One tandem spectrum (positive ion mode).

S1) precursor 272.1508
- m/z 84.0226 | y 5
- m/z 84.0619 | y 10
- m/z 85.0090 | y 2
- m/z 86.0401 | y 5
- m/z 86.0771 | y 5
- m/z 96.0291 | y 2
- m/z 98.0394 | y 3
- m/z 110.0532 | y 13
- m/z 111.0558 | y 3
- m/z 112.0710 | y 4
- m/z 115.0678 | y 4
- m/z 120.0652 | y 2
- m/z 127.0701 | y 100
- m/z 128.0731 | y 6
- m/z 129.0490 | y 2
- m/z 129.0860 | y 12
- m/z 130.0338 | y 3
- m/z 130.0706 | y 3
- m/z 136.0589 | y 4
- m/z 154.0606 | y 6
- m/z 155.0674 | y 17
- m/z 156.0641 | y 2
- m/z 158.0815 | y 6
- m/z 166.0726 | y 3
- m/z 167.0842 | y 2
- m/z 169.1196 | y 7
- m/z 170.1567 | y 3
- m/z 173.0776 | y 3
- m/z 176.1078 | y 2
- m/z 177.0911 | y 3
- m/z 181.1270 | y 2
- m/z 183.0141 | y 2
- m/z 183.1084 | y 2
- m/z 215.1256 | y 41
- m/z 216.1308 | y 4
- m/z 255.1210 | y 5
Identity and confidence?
Fragments with one fitting formula: 158.0815 C7H12NO3+. It comes off at 71 s.

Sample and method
MS platform: maXis
Run details: medium: reinforced clostridial medium with bile salts; strain: Prevotella nigrescens F0103; method: polar C18 reverse phase, positive ESI, maXis Q-ToF; run type: medium control; time: 72 h anaerobic incubation; extract: methanol
Dataset: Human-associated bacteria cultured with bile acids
